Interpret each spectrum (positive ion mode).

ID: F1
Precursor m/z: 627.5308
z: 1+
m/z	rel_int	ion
91.054	19.98	C7H7+
93.069	14.76	C7H9+
95.085	40.38	C7H11+
97.101	12.46	C7H13+
105.069	17.35	C8H9+
107.085	9.90	C8H11+
109.100	23.22	C8H13+
111.116	5.79	C8H15+
117.069	8.76	C9H9+
119.085	28.20	C9H11+
121.101	9.53	C9H13+
123.080	4.52	C8H11O+
123.116	11.34	C9H15+
131.085	9.89	C10H11+
133.100	20.25	C10H13+
135.116	5.31	C10H15+
137.132	7.07	C10H17+
145.100	6.29	C11H13+
147.116	10.03	C11H15+
157.100	5.08	C12H13+
159.116	5.26	C12H15+
161.132	6.41	C12H17+
175.147	4.22	C13H19+
203.178	16.61	C15H23+
269.224	5.94	C20H29+
341.302	100.00	C21H41O3+
395.312	8.80	C24H43O4+
627.531	18.74	C41H71O4+ precursor
-> Ion formula probably C41H71O4+. Observed at 61.2 min.

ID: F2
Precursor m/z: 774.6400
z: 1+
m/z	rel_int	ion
184.015	100.00	C7H7NO3P+
184.999	11.08	C7H6O4P+
186.009	3.24
385.251	2.50
390.232	8.91
633.582	10.33	C41H77O4+
731.515	10.03
756.586	2.13
-> A weak lead: PC O-36:1, C44H88NO7P, [M+H]+. (p = 0.65). Observed at 52.3 min.

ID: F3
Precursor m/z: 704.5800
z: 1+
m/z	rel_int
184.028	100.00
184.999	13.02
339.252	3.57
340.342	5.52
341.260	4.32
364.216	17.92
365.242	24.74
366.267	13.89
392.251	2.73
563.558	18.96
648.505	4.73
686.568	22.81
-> Precursor loses H2O to 686.568, C2H8NO4P to 563.558. Observed at 52.2 min.

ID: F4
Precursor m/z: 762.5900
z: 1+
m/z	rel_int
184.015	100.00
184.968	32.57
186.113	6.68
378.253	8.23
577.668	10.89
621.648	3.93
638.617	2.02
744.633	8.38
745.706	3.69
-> Ion formula probably C44H81N3O5P+. This ion alone may not settle the call. (p = 0.52). Observed at 83.1 min.

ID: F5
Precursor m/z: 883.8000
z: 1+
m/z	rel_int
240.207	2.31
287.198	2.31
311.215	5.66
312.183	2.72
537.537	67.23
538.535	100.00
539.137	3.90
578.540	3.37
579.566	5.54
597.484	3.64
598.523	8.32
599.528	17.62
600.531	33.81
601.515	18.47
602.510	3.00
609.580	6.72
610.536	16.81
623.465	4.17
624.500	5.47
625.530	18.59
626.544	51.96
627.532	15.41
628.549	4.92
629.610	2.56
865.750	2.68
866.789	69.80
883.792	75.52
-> Ion formula probably C57H104NO5+. What was isolated is the M+1 isotope of that ion. (p = 0.55). Observed at 69.3 min.

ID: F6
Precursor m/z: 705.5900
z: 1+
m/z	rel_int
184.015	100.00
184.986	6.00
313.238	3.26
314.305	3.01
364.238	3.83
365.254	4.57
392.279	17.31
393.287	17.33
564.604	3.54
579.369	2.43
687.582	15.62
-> Precursor loses H2O to 687.582. Ranked ion formulas (unconfirmed): C39H82N2O6P+, score 0.38. Observed at 54.5 min.

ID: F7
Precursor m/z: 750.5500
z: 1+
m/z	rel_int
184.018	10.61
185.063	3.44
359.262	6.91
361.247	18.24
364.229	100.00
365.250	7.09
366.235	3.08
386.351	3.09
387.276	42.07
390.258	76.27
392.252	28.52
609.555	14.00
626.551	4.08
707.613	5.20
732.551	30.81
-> Ranked ion formulas (unconfirmed): C40H82NO7P2+, score 0.13. Observed at 60.6 min.

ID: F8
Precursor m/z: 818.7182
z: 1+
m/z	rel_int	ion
184.016	29.13
184.993	3.57
235.953	2.42
463.207	4.16
495.432	6.12
519.457	9.21	C30H63O6+
521.471	7.78
523.489	26.34
545.471	27.83	C32H65O6+
547.499	34.23
549.501	100.00
550.366	2.62
551.503	8.36
573.497	15.01
575.502	5.80	C37H67O4+
577.511	18.73	C37H69O4+
605.628	4.90
633.603	17.48
677.597	3.52
703.553	2.65
759.495	6.59
760.595	2.62
783.740	7.06
800.707	5.25	C51H94NO5+ (loss of H2O)
801.722	32.06
-> Ion formula probably C51H96NO6+. (p = 0.74). Observed at 65.8 min.

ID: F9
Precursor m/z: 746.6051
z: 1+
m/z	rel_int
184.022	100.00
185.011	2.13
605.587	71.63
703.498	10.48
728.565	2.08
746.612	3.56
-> Precursor loses C2H8NO4P to 605.587. Ranked ion formulas (unconfirmed): C42H85NO7P+, score 0.36. Observed at 64.0 min.

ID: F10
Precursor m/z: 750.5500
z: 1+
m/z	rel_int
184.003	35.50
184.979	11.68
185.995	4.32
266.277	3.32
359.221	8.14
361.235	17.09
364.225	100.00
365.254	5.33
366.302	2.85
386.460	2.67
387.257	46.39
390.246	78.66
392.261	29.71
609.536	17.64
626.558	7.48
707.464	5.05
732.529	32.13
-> Precursor loses C2H8NO4P to 609.536. Ranked ion formulas (unconfirmed): C43H76NO9+, score 0.30. Observed at 56.0 min.

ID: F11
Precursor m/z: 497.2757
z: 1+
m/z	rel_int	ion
370.761	2.54
441.214	100.00	C24H35NaO4P+ (loss of C4H8)
442.263	12.14
479.523	6.10
480.385	15.09
-> Ion C28H43NaO4P+, likely [M+Na]+ of C28H43O4P; structure open. This ion alone may not settle the call. (p = 0.78). Observed at 87.8 min.

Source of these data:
Organism or sample type: Homo sapiens
MS platform: LTQ Orbitrap Velos
Preparation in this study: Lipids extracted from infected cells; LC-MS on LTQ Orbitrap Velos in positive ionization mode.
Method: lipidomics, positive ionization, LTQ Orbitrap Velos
Time: 12 h post-infection
Treatment: mock infection
Material: cells
Dose: MOI 5
Strain: 2B4
Project: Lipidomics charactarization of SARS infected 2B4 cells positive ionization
Keywords: proteomics
